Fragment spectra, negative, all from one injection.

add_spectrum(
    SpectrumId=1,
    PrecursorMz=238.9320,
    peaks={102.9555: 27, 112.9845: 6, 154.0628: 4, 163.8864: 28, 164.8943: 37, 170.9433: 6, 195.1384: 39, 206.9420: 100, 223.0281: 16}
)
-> Reads as inorganic or metal-containing ion. Retention 36.7 min. CE 21.5.

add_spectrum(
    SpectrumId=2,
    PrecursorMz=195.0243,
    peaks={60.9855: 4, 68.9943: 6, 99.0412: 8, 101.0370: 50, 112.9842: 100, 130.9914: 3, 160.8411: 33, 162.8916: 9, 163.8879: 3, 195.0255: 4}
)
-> Reads as inorganic or metal-containing ion. Retention 36.7 min. CE 21.5.

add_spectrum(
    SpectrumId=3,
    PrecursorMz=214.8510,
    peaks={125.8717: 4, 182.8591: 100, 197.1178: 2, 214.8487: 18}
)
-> Reads as inorganic or metal-containing ion. The spectrum may be mixed. Retention 36.7 min. CE 21.5.

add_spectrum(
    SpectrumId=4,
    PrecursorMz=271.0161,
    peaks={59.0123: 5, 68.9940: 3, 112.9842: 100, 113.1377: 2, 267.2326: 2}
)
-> Reads as inorganic or metal-containing ion. This scan alone may not settle the call. Retention 36.7 min. CE 21.5.

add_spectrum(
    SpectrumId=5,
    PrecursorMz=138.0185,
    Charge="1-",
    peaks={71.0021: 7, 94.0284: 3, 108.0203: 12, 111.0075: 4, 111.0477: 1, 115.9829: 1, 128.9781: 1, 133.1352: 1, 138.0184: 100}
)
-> Reads as inorganic or metal-containing ion. This scan alone may not settle the call. Retention 36.7 min. CE 21.5.

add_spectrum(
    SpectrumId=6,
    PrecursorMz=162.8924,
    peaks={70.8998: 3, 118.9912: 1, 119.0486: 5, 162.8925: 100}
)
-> Reads as inorganic or metal-containing ion. This scan alone may not settle the call. Retention 36.7 min. CE 21.5.

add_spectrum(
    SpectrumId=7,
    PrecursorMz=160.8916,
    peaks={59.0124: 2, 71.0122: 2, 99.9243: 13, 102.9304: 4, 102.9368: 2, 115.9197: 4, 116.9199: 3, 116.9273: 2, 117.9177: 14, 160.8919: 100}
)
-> Reads as inorganic or metal-containing ion. Retention 36.7 min. CE 21.5.

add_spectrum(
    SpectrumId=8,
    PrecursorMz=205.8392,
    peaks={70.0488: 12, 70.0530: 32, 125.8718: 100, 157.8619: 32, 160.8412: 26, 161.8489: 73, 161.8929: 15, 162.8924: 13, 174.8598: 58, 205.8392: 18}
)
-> Reads as inorganic or metal-containing ion. Retention 36.7 min. CE 21.5.

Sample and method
Organism: Solanum lycopersicum
MS platform: Thermo Q Exactive Plus Orbitrap
Preparation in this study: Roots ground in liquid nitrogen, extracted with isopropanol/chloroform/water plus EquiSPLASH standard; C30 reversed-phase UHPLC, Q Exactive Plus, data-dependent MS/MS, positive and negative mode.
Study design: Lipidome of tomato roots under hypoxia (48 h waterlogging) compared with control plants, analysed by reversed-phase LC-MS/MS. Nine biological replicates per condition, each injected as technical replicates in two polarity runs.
Sample metadata: treatment: control (no waterlogging); extract: isopropanol/chloroform/methanol lipid extraction; strain: Moneymaker; method: C30 reversed phase, negative mode; material: roots
Data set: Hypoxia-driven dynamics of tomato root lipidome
